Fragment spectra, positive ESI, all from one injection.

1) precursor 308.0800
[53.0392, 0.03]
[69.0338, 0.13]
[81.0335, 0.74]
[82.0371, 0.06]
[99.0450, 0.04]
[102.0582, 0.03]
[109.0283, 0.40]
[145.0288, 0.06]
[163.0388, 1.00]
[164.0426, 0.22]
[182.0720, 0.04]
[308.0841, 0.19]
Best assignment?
Fragments with one fitting formula: 109.0283 C6H5O2+, 81.0335 C5H5O+, 69.0338 C4H5O+. Observed at 1.3 min.

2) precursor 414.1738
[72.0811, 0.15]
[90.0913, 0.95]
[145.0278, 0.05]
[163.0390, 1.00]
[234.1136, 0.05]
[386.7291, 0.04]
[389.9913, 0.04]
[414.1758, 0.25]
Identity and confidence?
C19H28NO9+; most likely C19H27NO9 as [M+H]+. No structure assigned. Observed at 1.3 min.
Annotated peaks: 72.0811: C4H10N+ | 90.0913: C4H12NO+ | 145.0278: C9H5O2+ | 163.0390: C9H7O3+ | 414.1758: C19H28NO9+ (precursor)

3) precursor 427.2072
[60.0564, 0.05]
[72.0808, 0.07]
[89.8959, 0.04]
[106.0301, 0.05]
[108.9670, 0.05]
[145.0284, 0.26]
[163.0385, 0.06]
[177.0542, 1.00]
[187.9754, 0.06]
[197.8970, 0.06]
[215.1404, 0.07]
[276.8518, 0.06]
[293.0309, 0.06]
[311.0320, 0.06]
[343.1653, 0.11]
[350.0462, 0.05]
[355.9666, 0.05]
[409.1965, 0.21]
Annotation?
Ion formula probably C20H31N2O8+. Observed at 1.7 min.
Annotated peaks: 72.0808: C4H10N+ | 145.0284: C9H5O2+ | 163.0385: C9H7O3+ | 177.0542: C10H9O3+ | 343.1653: C19H23N2O4+ (CH8O4 lost) | 409.1965: C20H29N2O7+ (H2O lost)

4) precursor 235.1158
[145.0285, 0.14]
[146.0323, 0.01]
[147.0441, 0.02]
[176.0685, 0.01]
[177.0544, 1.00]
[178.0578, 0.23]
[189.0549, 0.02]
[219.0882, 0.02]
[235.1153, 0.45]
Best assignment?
Ion formula C13H16NO3+; adduct and structure open. The selected precursor is its M+1 isotope peak. Observed at 1.7 min.

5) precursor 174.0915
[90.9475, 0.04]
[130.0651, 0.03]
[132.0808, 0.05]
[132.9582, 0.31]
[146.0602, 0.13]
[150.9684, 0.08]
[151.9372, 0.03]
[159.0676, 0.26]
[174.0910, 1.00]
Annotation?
Mass differences fit C2H4 to 146.0602, C2H2O to 132.0808. Fragments with one fitting formula: 132.0808 C9H10N+, 130.0651 C9H8N+. Observed at 1.8 min.

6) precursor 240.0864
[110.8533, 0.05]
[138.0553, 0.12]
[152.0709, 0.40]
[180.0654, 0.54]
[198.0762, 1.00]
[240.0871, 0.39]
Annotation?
C11H14NO5+; most likely C11H13NO5 as [M+H]+. No structure assigned. Observed at 1.9 min.
Annotated peaks: 138.0553: C7H8NO2+ | 152.0709: C8H10NO2+ (C3H4O3 lost) | 180.0654: C9H10NO3+ (C2H4O2 lost) | 198.0762: C9H12NO4+ (C2H2O lost) | 240.0871: C11H14NO5+ (precursor)

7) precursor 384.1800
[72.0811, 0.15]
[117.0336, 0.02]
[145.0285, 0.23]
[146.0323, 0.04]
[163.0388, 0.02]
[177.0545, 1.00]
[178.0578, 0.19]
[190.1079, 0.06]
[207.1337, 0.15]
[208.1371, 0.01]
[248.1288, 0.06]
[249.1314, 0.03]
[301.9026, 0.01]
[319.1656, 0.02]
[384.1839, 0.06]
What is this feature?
C22H26NO5+; most likely C22H25NO5 as [M+H]+. No structure assigned. Observed at 2.0 min.
Annotated peaks: 72.0811: C4H10N+ | 145.0285: C9H5O2+ | 177.0545: C10H9O3+ | 190.1079: C8H16NO4+ | 248.1288: C14H18NO3+ | 384.1839: C22H26NO5+ (precursor)

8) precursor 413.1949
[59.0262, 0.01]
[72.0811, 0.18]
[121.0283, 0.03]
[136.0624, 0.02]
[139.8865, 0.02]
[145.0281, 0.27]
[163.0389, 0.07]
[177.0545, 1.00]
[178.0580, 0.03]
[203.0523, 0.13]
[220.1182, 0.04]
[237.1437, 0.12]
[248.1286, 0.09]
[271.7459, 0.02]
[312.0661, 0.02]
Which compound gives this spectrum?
Formula candidates: C16H33N2O8S+ (score 0.12, explains 85%). Fragments with one fitting formula: 72.0811 C4H10N+. Observed at 2.1 min.

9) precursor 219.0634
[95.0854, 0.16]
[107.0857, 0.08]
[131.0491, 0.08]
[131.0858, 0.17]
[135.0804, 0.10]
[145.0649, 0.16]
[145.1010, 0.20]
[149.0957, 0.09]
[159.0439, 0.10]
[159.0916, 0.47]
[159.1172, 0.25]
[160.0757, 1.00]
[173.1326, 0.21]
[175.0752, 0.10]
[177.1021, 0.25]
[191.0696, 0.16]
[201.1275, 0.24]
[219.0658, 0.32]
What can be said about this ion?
Mass differences fit CO to 191.0696. Fragments with one fitting formula: 135.0804 C9H11O+, 107.0857 C8H11+, 95.0854 C7H11+. Observed at 2.2 min.

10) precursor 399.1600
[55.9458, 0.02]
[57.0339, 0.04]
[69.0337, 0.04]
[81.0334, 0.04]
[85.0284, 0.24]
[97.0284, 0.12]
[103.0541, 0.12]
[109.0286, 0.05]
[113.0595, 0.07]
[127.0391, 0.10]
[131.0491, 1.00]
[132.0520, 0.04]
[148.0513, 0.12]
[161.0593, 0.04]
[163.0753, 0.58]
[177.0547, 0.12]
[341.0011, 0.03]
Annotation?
Formula candidates: C26H23O4+ (score 0.09, explains 91%). Fragments with one fitting formula: 127.0391 C6H7O3+, 113.0595 C6H9O2+, 103.0541 C8H7+, 97.0284 C5H5O2+, 85.0284 C4H5O2+. Observed at 2.2 min.

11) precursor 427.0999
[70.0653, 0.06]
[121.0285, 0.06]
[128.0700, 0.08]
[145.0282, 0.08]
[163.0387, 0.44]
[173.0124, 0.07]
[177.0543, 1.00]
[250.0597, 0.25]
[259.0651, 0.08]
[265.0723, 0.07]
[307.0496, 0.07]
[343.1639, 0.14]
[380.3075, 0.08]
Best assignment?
Ion formula probably C20H20NaO9+. Observed at 2.3 min.
Annotated peaks: 121.0285: C7H5O2+ | 145.0282: C9H5O2+ | 163.0387: C9H7O3+ | 177.0543: C10H9O3+ | 250.0597: C14H11NaO3+•

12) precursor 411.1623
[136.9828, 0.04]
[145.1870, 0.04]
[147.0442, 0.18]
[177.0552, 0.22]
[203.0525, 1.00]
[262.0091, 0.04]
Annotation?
Formula candidates: C18H28NaO9+ (score 0.48, explains 75%); C24H27O4S+ (score 0.26, explains 75%). Observed at 2.3 min.

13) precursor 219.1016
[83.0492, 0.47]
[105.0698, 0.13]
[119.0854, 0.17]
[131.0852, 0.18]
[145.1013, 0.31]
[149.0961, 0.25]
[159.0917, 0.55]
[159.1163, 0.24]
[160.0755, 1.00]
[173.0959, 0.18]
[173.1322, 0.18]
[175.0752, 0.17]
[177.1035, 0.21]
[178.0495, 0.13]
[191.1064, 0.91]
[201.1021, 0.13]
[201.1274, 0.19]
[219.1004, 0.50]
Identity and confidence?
Ion formula C13H15O3+; adduct and structure open. Observed at 2.3 min.
Annotated peaks: 83.0492: C5H7O+ | 105.0698: C8H9+ | 119.0854: C9H11+ | 131.0852: C10H11+ (C3H4O3 lost) | 145.1013: C11H13+ (C2H2O3 lost) | 149.0961: C10H13O+ (C3H2O2 lost) | 173.0959: C12H13O+ (CH2O2 lost) | 175.0752: C11H11O2+ (C2H4O lost) | 191.1064: C12H15O2+ (CO lost) | 219.1004: C13H15O3+ (precursor)

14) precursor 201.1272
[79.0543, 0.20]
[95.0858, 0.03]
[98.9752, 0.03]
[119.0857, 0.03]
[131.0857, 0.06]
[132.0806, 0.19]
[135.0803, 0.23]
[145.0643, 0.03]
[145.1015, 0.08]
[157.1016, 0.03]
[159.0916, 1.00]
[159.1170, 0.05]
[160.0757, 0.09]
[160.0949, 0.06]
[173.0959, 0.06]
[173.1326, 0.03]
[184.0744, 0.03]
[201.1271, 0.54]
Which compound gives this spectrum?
Ion formula C14H17O+; adduct and structure open. Much of the strong signal is not assigned to this ion. Observed at 2.3 min.

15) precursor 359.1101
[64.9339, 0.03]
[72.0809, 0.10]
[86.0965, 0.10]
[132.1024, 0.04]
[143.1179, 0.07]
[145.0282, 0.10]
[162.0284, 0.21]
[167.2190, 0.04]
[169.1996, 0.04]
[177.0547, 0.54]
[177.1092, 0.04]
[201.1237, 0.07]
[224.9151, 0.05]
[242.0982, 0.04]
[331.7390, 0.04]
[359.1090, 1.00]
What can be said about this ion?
Fragments with one fitting formula: 143.1179 C7H15N2O+, 132.1024 C6H14NO2+, 86.0965 C5H12N+, 72.0809 C4H10N+. Commonly read as 86.0965 (leucine or isoleucine immonium), though other structures fit. Observed at 2.4 min.

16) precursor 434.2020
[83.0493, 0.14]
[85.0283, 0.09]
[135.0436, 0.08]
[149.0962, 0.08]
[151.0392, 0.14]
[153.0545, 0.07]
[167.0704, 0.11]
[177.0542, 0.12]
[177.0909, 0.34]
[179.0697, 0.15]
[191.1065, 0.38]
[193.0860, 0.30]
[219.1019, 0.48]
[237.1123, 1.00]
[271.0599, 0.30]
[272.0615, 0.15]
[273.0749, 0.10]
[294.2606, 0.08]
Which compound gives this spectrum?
C19H32NO10+; most likely C19H28O10 as [M+NH4]+. No structure assigned. Observed at 2.4 min.
Annotated peaks: 83.0493: C5H7O+ | 85.0283: C4H5O2+ | 135.0436: C8H7O2+ | 149.0962: C10H13O+ | 151.0392: C8H7O3+ | 153.0545: C8H9O3+ | 167.0704: C9H11O3+ | 177.0542: C10H9O3+ | 177.0909: C11H13O2+ | 179.0697: C10H11O3+ | 191.1065: C12H15O2+ | 193.0860: C11H13O3+ | 219.1019: C13H15O3+ | 237.1123: C13H17O4+

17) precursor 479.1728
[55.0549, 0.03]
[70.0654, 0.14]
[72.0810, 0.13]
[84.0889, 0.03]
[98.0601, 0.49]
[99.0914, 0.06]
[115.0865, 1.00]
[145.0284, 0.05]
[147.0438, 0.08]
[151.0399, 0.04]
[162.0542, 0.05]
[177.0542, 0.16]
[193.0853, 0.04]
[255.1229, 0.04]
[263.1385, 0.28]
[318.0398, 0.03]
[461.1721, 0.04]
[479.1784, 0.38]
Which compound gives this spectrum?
Fragments with one fitting formula: 115.0865 C5H11N2O+, 99.0914 C5H11N2+, 98.0601 C5H8NO+, 72.0810 C4H10N+, 70.0654 C4H8N+. Observed at 2.5 min.

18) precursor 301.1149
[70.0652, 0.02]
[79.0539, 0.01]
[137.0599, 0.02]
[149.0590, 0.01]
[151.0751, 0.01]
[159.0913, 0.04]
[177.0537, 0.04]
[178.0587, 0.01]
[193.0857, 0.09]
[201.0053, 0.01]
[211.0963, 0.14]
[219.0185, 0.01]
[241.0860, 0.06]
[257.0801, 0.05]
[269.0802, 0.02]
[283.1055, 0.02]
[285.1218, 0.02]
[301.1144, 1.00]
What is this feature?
Mass differences fit H2O to 283.1055. Fragments with one fitting formula: 159.0913 C10H11N2+, 137.0599 C8H9O2+, 79.0539 C6H7+, 70.0652 C4H8N+. Commonly read as 159.0913 (tryptophan immonium), though other structures fit. Observed at 2.5 min.

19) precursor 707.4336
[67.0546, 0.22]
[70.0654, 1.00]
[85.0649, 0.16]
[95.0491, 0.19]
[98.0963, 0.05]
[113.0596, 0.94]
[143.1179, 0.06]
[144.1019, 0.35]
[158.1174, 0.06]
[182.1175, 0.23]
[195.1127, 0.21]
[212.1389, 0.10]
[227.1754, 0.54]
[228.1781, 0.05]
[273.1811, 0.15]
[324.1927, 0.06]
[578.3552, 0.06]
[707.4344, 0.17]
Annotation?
Formula candidates: C35H59N6O9+ (score 0.15, explains 97%). Fragments with one fitting formula: 158.1174 C8H16NO2+, 144.1019 C7H14NO2+, 143.1179 C7H15N2O+, 113.0596 C6H9O2+, 98.0963 C6H12N+, 95.0491 C6H7O+, 85.0649 C5H9O+, 70.0654 C4H8N+, 67.0546 C5H7+. Commonly read as 70.0654 (proline immonium), though other structures fit. Observed at 2.6 min.

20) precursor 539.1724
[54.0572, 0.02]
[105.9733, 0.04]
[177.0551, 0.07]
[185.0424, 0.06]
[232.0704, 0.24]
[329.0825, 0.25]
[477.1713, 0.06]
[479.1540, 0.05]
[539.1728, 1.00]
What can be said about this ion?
Ion formula C23H32NaO13+; adduct and structure open. Observed at 2.6 min.
Annotated peaks: 177.0551: C10H9O3+ | 185.0424: C6H10NaO5+ | 232.0704: C11H13NaO4+• | 477.1713: C22H30NaO10+ (CH2O3 lost) | 479.1540: C23H27O11+ (H5NaO2 lost) | 539.1728: C23H32NaO13+ (precursor)

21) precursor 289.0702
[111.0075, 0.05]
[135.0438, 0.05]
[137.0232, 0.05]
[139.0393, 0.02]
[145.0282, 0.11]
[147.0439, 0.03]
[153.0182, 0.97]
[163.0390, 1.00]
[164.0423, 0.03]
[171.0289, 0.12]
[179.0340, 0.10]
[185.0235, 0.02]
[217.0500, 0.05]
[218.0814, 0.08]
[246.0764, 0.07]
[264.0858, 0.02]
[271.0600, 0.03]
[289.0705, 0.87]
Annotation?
Likely Eriodictyol, O=C1CC(c2ccc(O)c(O)c2)Oc2cc(O)cc(O)c21 or a close isomer (C15H12O6, [M+H]+). Class: Linear 1,3-diarylpropanoids. Observed at 2.7 min.
Annotated peaks: 111.0075: C5H3O3+ | 135.0438: C8H7O2+ | 137.0232: C7H5O3+ | 145.0282: C9H5O2+ | 153.0182: C7H5O4+ | 163.0390: C9H7O3+ | 171.0289: C7H7O5+ | 179.0340: C9H7O4+ | 217.0500: C12H9O4+ (C3H4O2 lost) | 289.0705: C15H13O6+ (precursor)
Candidates for C15H12O6 [M+H]+, with the chance of each: Eriodictyol, O=C1CC(c2ccc(O)c(O)c2)Oc2cc(O)cc(O)c21 (0.31) | 2',3,4,4',6'-pentahydroxychalcone, O=C(C=Cc1ccc(O)c(O)c1)c1c(O)cc(O)cc1O (0.22) | other (0.47)

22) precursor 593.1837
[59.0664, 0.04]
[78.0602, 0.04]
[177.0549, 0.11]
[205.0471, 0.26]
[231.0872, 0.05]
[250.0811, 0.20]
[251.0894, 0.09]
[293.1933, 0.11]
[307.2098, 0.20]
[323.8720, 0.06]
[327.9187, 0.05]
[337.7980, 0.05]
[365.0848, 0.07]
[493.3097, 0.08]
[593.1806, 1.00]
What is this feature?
Ion formula probably C26H34NaO14+. Observed at 2.7 min.
Annotated peaks: 177.0549: C10H9O3+ | 205.0471: C9H10NaO4+ | 231.0872: C10H15O6+ | 250.0811: C11H15NaO5+• | 251.0894: C11H16NaO5+ | 365.0848: C15H18NaO9+ | 593.1806: C26H34NaO14+ (precursor)

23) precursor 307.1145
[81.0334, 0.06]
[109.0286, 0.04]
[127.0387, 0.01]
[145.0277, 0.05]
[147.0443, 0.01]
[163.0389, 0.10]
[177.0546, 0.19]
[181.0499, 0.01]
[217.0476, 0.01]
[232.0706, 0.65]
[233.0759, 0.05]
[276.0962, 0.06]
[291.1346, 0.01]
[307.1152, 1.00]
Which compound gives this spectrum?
[M+Na]+ of C14H20O6; best candidate, uncertain: COc1cc(C=CCO)cc(OC)c1OC(CO)CO. Observed at 2.7 min.
Annotated peaks: 81.0334: C5H5O+ | 109.0286: C6H5O2+ | 145.0277: C9H5O2+ | 163.0389: C9H7O3+ | 177.0546: C10H9O3+ | 232.0706: C11H13NaO4+• | 307.1152: C14H20NaO6+ (precursor)
Candidates for C14H20O6 [M+Na]+, with the chance of each: COc1cc(C=CCO)cc(OC)c1OC(CO)CO (0.57) | other (0.43)

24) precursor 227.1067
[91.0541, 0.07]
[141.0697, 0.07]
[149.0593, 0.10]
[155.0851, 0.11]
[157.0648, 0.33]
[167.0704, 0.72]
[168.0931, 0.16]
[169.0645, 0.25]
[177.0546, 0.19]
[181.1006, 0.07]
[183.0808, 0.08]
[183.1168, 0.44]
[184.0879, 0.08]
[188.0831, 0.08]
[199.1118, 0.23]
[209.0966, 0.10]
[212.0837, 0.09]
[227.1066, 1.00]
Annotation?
Ion formula probably C15H15O2+. Observed at 2.8 min.
Annotated peaks: 91.0541: C7H7+ | 141.0697: C11H9+ (C4H6O2 lost) | 149.0593: C9H9O2+ (C6H6 lost) | 155.0851: C12H11+ (C3H4O2 lost) | 157.0648: C11H9O+ (C4H6O lost) | 168.0931: C13H12+• | 169.0645: C12H9O+ (C3H6O lost) | 181.1006: C14H13+ (CH2O2 lost) | 183.0808: C13H11O+ (C2H4O lost) | 183.1168: C14H15+ (CO2 lost) | 184.0879: C13H12O+• | 188.0831: C12H12O2+• | 199.1118: C14H15O+ (CO lost) | 209.0966: C15H13O+ (H2O lost) | 212.0837: C14H12O2+• | 227.1066: C15H15O2+ (precursor)
Candidates, with the chance of each: C=C1C(=O)OC2C1CCC1(C)C=CC(=O)C(=C)C21 as [M+H-H2O]+ (0.15) | C=C1C(=O)OC2C1CCC1(C)C(=O)C=CC(C)(O)C21 as [M+H-2H2O]+ (0.04) | other (0.81)

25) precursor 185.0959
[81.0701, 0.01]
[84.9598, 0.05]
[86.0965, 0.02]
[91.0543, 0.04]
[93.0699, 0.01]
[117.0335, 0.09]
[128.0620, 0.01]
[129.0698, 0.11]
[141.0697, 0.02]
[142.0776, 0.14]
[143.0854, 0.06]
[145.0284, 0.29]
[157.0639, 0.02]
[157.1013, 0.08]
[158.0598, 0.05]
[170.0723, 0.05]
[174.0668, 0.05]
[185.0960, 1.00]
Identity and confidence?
C13H13O+; most likely C13H12O as [M+H]+. No structure assigned. Observed at 2.8 min.
Annotated peaks: 91.0543: C7H7+ (C6H6O lost) | 117.0335: C8H5O+ (C5H8 lost) | 129.0698: C10H9+ (C3H4O lost) | 141.0697: C11H9+ (C2H4O lost) | 142.0776: C11H10+• | 143.0854: C11H11+ (C2H2O lost) | 157.0639: C11H9O+ (C2H4 lost) | 157.1013: C12H13+ (CO lost) | 170.0723: C12H10O+• | 185.0960: C13H13O+ (precursor)

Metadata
Source given for the study: C57BL/6N
Acquired on: Q Exactive
Material: rodent bedding
Time: post stress
Method: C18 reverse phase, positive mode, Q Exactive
Extract: methanol-water (1:1)
Latitude and longitude as deposited: 42.06 N, 87.67 W
Project: ONR Primary - Stool
